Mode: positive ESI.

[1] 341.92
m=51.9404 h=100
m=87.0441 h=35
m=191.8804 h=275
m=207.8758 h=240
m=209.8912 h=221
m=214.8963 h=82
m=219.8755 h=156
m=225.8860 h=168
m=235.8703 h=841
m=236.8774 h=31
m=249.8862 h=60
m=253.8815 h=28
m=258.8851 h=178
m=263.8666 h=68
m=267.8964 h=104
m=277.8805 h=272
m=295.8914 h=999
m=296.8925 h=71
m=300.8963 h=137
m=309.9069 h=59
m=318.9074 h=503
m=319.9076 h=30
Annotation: Reads as inorganic or metal-containing ion. tR 13.7 min.

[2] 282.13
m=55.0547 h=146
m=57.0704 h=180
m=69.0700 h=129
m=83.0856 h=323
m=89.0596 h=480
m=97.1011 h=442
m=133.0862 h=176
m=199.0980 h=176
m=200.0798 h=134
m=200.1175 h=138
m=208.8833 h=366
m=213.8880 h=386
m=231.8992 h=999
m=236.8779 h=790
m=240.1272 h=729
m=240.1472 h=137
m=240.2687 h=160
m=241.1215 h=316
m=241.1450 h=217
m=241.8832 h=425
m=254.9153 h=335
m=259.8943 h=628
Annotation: Unknown. tR 13.7 min.

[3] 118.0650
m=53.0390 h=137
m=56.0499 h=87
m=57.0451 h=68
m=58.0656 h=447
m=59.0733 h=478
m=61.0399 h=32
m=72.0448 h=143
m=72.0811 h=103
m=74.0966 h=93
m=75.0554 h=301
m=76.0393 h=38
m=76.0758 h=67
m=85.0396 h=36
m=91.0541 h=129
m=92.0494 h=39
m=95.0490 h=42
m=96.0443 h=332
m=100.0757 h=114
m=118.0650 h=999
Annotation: Not annotated. tR 13.7 min.

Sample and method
Acquired on: Q Exactive
Run type: blank
Method: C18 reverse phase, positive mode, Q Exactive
Study: ONR Primary - plasma
Tags: sleep, GNPS, plasma, metabolomics
Accession: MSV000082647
